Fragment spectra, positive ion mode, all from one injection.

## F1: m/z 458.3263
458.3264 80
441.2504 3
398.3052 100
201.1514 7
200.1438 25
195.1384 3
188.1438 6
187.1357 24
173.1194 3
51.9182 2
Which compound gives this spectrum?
Ion formula probably C28H44NO4+. Estimated probability 0.87. Energy setting: 27.5.
Peak assignments: 187.1357 C13H17N+• | 188.1438 C13H18N+ | 200.1438 C14H18N+ | 398.3052 C26H40NO2+ loss of C2H4O2 | 458.3264 precursor

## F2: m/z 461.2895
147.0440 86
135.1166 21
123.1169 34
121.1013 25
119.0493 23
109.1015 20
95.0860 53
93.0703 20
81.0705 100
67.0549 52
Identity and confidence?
Ion formula probably C27H41O6+. This spectrum alone may not be enough to confirm it. Estimated probability 0.66. Energy setting: 27.5.
Peak assignments: 67.0549 C5H7+ | 81.0705 C6H9+ | 93.0703 C7H9+ | 95.0860 C7H11+ | 109.1015 C8H13+ | 119.0493 C8H7O+ | 121.1013 C9H13+ | 123.1169 C9H15+ | 135.1166 C10H15+ | 147.0440 C9H7O2+

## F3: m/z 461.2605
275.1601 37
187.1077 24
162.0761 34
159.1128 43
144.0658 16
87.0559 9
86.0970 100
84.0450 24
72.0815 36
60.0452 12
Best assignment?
C20H37N4O8+; most likely C20H36N4O8 as [M+H]+. No structure assigned. Estimated probability 0.77. Energy setting: 27.5.
Peak assignments: 60.0452 C2H6NO+ | 72.0815 C4H10N+ | 84.0450 C4H6NO+ | 86.0970 C5H12N+ | 87.0559 C3H7N2O+ | 144.0658 C6H10NO3+ | 159.1128 C7H15N2O2+ | 162.0761 C6H12NO4+ | 187.1077 C8H15N2O3+ | 275.1601 C12H23N2O5+ loss of C8H14N2O3

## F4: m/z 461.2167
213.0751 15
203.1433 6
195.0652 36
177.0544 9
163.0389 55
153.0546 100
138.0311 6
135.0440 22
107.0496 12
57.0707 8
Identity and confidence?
Ion formula probably C25H33O8+. Estimated probability 0.87. Energy setting: 27.5.
Peak assignments: 57.0707 C4H9+ | 107.0496 C7H7O+ | 135.0440 C8H7O2+ | 153.0546 C8H9O3+ | 163.0389 C9H7O3+ | 177.0544 C10H9O3+ | 195.0652 C10H11O4+ | 203.1433 C14H19O+ | 213.0751 C10H13O5+

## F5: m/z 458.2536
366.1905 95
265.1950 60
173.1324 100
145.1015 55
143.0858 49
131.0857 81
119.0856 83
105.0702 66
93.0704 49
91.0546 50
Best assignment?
Ion formula probably C26H36NO6+. Estimated probability 0.63. Energy setting: 27.5.
Peak assignments: 91.0546 C7H7+ | 93.0704 C7H9+ | 105.0702 C8H9+ | 119.0856 C9H11+ | 131.0857 C10H11+ | 143.0858 C11H11+ | 145.1015 C11H13+ | 173.1324 C13H17+ | 265.1950 C20H25+ loss of C6H11NO6 | 366.1905 C19H28NO6+ loss of C7H8

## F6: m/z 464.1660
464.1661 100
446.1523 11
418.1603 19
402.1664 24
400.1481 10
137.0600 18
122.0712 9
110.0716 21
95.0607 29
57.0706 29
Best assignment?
Precursor loses CH2O2 to 418.1603. Low-mass fragments fit 137.0600 C8H9O2+, 122.0712 C6H8N3+, 110.0716 C5H8N3+, 95.0607 C5H7N2+. Energy setting: 27.5.

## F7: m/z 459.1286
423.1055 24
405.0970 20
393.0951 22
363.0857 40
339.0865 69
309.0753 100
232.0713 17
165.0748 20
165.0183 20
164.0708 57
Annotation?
C23H23O10+; most likely C23H22O10 as [M+H]+. No structure assigned. Estimated probability 0.77. Energy setting: 27.5.
Peak assignments: 165.0183 C8H5O4+ | 309.0753 C18H13O5+ loss of C5H10O5 | 339.0865 C19H15O6+ loss of C4H8O4 | 363.0857 C21H15O6+ loss of C2H8O4 | 405.0970 C23H17O7+ loss of 3 H2O

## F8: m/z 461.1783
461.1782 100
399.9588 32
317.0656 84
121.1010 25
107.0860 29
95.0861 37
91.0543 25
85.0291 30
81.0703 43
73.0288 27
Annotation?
Low-mass fragments fit 121.1010 C9H13+, 107.0860 C8H11+, 95.0861 C7H11+, 91.0543 C7H7+, 81.0703 C6H9+, 73.0288 C3H5O2+. Energy setting: 27.5.

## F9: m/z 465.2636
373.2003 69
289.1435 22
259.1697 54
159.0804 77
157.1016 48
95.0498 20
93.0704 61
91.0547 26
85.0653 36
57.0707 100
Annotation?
Low-mass fragments fit 157.1016 C12H13+, 95.0498 C6H7O+, 93.0704 C7H9+, 91.0547 C7H7+, 85.0653 C5H9O+. Energy setting: 27.5.

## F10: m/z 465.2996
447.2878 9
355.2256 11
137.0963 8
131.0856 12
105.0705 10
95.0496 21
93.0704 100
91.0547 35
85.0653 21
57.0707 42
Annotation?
Ion formula probably C30H41O4+. Estimated probability 0.88. Energy setting: 27.5.
Possible structures for C30H40O4 [M+H]+ (probability): Schisanlactone a, CC1=CCC(C(C)C2CCC3(C)C4=C(C=C5C=CC(=O)OC(C)(C)C5CC4)CCC23C)OC1=O: 38% | other: 62%
Peak assignments: 57.0707 C4H9+ | 85.0653 C5H9O+ | 91.0547 C7H7+ | 93.0704 C7H9+ | 95.0496 C6H7O+ | 105.0705 C8H9+ | 131.0856 C10H11+ | 137.0963 C9H13O+

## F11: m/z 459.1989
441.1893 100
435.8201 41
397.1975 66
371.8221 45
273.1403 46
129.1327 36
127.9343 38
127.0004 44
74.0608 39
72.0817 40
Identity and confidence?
Ion formula probably C23H32NaO8+. Energy setting: 27.5.

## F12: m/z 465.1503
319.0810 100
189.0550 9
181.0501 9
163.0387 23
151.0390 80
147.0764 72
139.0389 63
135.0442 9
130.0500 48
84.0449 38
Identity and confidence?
Ion formula probably C21H25N2O10+. Likely class: Carboxylic acids and derivatives. Estimated probability 0.58. Energy setting: 27.5.
Peak assignments: 84.0449 C4H6NO+ | 130.0500 C5H8NO3+ | 135.0442 C8H7O2+ | 139.0389 C7H7O3+ | 147.0764 C5H11N2O3+ | 151.0390 C8H7O3+ | 163.0387 C9H7O3+ | 181.0501 C9H9O4+ | 189.0550 C11H9O3+ | 319.0810 C16H15O7+ loss of C5H10N2O3

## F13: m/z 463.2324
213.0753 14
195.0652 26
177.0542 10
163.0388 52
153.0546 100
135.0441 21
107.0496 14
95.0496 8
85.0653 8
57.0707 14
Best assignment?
Ion formula probably C25H35O8+. Estimated probability 0.78. Energy setting: 27.5.
Peak assignments: 57.0707 C4H9+ | 85.0653 C5H9O+ | 95.0496 C6H7O+ | 107.0496 C7H7O+ | 135.0441 C8H7O2+ | 153.0546 C8H9O3+ | 163.0388 C9H7O3+ | 177.0542 C10H9O3+ | 195.0652 C10H11O4+ | 213.0753 C10H13O5+

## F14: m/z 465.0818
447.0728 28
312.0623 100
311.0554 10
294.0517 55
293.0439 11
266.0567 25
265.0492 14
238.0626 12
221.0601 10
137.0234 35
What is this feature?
Precursor loses H2O to 447.0728. Energy setting: 27.5.

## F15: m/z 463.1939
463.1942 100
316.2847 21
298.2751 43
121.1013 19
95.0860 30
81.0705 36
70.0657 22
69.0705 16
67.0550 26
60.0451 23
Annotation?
Low-mass fragments fit 121.1013 C9H13+, 95.0860 C7H11+, 81.0705 C6H9+, 70.0657 C4H8N+, 69.0705 C5H9+. Energy setting: 27.5.

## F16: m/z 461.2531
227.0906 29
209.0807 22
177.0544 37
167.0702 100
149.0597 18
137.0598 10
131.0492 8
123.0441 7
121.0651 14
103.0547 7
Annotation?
Ion formula probably C26H37O7+. Estimated probability 0.82. Energy setting: 27.5.
Peak assignments: 103.0547 C8H7+ | 121.0651 C8H9O+ | 123.0441 C7H7O2+ | 131.0492 C9H7O+ | 137.0598 C8H9O2+ | 149.0597 C9H9O2+ | 167.0702 C9H11O3+ | 177.0544 C10H9O3+ | 209.0807 C11H13O4+

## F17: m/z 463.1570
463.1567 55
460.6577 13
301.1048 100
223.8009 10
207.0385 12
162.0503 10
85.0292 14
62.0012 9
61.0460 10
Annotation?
Ion formula probably C21H28NaO10+. Estimated probability 0.89. Energy setting: 27.5.
Peak assignments: 85.0292 C4H5O2+ | 301.1048 C15H18NaO5+ loss of C6H10O5 | 463.1567 precursor

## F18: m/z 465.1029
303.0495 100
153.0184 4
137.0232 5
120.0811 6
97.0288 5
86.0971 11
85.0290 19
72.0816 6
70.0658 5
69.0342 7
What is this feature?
Precursor loses C6H10O5 to 303.0495. Low-mass fragments fit 120.0811 C8H10N+, 86.0971 C5H12N+, 85.0290 C4H5O2+. Energy setting: 27.5.

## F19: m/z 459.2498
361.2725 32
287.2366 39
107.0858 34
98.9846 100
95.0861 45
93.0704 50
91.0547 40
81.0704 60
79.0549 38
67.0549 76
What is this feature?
Tentatively the lipid LPA 20:4 (C23H39O7P, [M+H]+). Estimated probability 0.50. Energy setting: 27.5.
Peak assignments: 67.0549 C5H7+ | 79.0549 C6H7+ | 81.0704 C6H9+ | 91.0547 C7H7+ | 93.0704 C7H9+ | 95.0861 C7H11+ | 98.9846 H4O4P+ | 107.0858 C8H11+ | 287.2366 C20H31O+ loss of C3H9O6P

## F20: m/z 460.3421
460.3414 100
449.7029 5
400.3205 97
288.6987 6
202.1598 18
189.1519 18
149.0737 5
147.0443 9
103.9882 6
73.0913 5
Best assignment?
Ion formula probably C28H46NO4+. Estimated probability 0.87. Energy setting: 27.5.
Possible structures for C28H45NO4 [M+H]+ (probability): C=C1CCC2C(CCN3CCCC3)C(C3(C)CCC(OC(C)=O)CC3OC(C)=O)CCC12C: 10% | CC(=O)OC1CCC2(C)C(CC=C3C2CCC2(C)C3CCC2C(C)COC(=O)CN(C)C)C1: 4% | other: 86%
Peak assignments: 147.0443 C9H7O2+ | 189.1519 C13H19N+• | 202.1598 C14H20N+ | 400.3205 C26H42NO2+ loss of C2H4O2 | 460.3414 precursor

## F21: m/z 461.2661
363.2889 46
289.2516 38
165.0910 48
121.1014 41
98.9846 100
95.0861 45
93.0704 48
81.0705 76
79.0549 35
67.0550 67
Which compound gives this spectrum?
Likely the lipid LPA 20:3 (C23H41O7P, [M+H]+). Estimated probability 0.82. Energy setting: 27.5.
Peak assignments: 67.0550 C5H7+ | 79.0549 C6H7+ | 81.0705 C6H9+ | 93.0704 C7H9+ | 95.0861 C7H11+ | 98.9846 H4O4P+ | 121.1014 C9H13+ | 165.0910 C10H13O2+ | 363.2889 C23H39O3+ loss of H3PO4

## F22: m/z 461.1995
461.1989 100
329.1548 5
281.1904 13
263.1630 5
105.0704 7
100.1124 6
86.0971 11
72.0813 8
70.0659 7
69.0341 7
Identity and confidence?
Low-mass fragments fit 105.0704 C8H9+, 100.1124 C6H14N+, 86.0971 C5H12N+, 72.0813 C4H10N+. Energy setting: 27.5.

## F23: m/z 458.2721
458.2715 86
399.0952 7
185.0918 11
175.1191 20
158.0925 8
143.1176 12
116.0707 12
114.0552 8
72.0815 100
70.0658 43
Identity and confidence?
Ion formula probably C19H36N7O6+. Estimated probability 0.77. Energy setting: 27.5.
Peak assignments: 70.0658 C4H8N+ | 72.0815 C4H10N+ | 114.0552 C5H8NO2+ | 116.0707 C5H10NO2+ | 143.1176 C7H15N2O+ | 158.0925 C6H12N3O2+ | 175.1191 C6H15N4O2+ | 185.0918 C8H13N2O3+ | 458.2715 precursor

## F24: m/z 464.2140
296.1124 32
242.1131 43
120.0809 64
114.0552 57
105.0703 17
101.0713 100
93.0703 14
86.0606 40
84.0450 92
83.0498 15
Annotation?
Ion formula probably C21H30N5O7+. Estimated probability 0.59. Energy setting: 27.5.
Peak assignments: 83.0498 C5H7O+ | 84.0450 C4H6NO+ | 86.0606 C4H8NO+ | 93.0703 C7H9+ | 101.0713 C4H9N2O+ | 105.0703 C8H9+ | 114.0552 C5H8NO2+ | 120.0809 C8H10N+ | 242.1131 C10H16N3O4+ | 296.1124 C14H18NO6+ loss of C7H12N4O

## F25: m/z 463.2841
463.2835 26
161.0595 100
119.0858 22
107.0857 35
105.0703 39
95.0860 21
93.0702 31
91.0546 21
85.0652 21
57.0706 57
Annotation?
Ion formula probably C30H39O4+. Estimated probability 0.90. Energy setting: 27.5.
Peak assignments: 57.0706 C4H9+ | 85.0652 C5H9O+ | 91.0546 C7H7+ | 93.0702 C7H9+ | 95.0860 C7H11+ | 105.0703 C8H9+ | 107.0857 C8H11+ | 119.0858 C9H11+ | 161.0595 C10H9O2+ | 463.2835 precursor

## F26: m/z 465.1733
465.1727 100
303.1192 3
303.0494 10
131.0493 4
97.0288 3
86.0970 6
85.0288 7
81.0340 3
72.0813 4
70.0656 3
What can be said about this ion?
Low-mass fragments fit 97.0288 C5H5O2+, 86.0970 C5H12N+, 85.0288 C4H5O2+, 81.0340 C5H5O+, 72.0813 C4H10N+, 70.0656 C4H8N+. Energy setting: 27.5.

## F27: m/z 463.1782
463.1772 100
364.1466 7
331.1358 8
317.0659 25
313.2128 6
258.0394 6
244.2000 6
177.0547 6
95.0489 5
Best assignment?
Precursor loses C5H8O4 to 331.1358. Low-mass fragments fit 95.0489 C6H7O+. Energy setting: 27.5.

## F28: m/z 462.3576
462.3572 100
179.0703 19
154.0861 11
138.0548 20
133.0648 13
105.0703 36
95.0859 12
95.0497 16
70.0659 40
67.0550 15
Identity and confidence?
Low-mass fragments fit 154.0861 C8H12NO2+, 138.0548 C7H8NO2+, 105.0703 C8H9+, 95.0859 C7H11+, 95.0497 C6H7O+. Energy setting: 27.5.

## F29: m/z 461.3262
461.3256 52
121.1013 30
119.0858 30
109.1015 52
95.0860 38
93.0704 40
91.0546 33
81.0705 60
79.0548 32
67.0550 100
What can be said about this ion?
Ion formula probably C28H45O5+. Energy setting: 27.5.
Peak assignments: 67.0550 C5H7+ | 79.0548 C6H7+ | 81.0705 C6H9+ | 91.0546 C7H7+ | 93.0704 C7H9+ | 95.0860 C7H11+ | 109.1015 C8H13+ | 119.0858 C9H11+ | 121.1013 C9H13+ | 461.3256 precursor

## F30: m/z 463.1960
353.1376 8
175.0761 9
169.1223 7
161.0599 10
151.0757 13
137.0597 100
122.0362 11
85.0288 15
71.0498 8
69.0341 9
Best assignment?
C24H31O9+; most likely C24H30O9 as [M+H]+. No structure assigned. Estimated probability 0.72. Energy setting: 27.5.
Peak assignments: 69.0341 C4H5O+ | 71.0498 C4H7O+ | 85.0288 C4H5O2+ | 122.0362 C7H6O2+• | 137.0597 C8H9O2+ | 151.0757 C9H11O2+ | 161.0599 C10H9O2+ | 169.1223 C10H17O2+ | 175.0761 C11H11O2+ | 353.1376 C21H21O5+ loss of C3H10O4

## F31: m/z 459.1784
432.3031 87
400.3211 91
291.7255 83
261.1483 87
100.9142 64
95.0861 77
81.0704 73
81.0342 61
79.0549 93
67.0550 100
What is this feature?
Ion formula probably C26H28NaO6+. This spectrum alone may not be enough to confirm it. Estimated probability 0.58. Energy setting: 27.5.
Peak assignments: 67.0550 C5H7+ | 79.0549 C6H7+ | 81.0342 C5H5O+ | 81.0704 C6H9+ | 95.0861 C7H11+ | 261.1483 C16H21O3+ loss of C10H7NaO3

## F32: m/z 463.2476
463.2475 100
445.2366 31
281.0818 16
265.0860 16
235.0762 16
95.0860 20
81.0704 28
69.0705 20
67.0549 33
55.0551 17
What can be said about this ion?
Ion formula probably C29H35O5+. Estimated probability 0.82. Energy setting: 27.5.
Peak assignments: 55.0551 C4H7+ | 67.0549 C5H7+ | 69.0705 C5H9+ | 81.0704 C6H9+ | 95.0860 C7H11+ | 235.0762 C16H11O2+ | 265.0860 C17H13O3+ loss of C12H22O2 | 281.0818 C17H13O4+ loss of C12H22O | 445.2366 C29H33O4+ loss of H2O | 463.2475 precursor

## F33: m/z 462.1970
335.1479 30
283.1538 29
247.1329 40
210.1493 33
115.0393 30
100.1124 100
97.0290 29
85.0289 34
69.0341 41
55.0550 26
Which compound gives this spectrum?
Ion formula probably C20H32NO11+. Estimated probability 0.80. Energy setting: 27.5.
Peak assignments: 55.0550 C4H7+ | 69.0341 C4H5O+ | 85.0289 C4H5O2+ | 97.0290 C5H5O2+ | 115.0393 C5H7O3+ | 210.1493 C12H20NO2+ | 247.1329 C15H19O3+ | 283.1538 C15H23O5+ loss of C5H9NO6

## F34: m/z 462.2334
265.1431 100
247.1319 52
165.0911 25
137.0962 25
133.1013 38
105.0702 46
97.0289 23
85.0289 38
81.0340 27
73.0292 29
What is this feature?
Ion formula probably C21H36NO10+. Estimated probability 0.89. Energy setting: 27.5.
Peak assignments: 73.0292 C3H5O2+ | 81.0340 C5H5O+ | 85.0289 C4H5O2+ | 97.0289 C5H5O2+ | 105.0702 C8H9+ | 133.1013 C10H13+ | 137.0962 C9H13O+ | 165.0911 C10H13O2+ | 265.1431 C15H21O4+ loss of C6H15NO6

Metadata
Source given for the study: Ginkgo biloba
MS platform: Q Exactive
Project: Reference metabolome of Ginkgo biloba, several tissues, redundant spectra removed
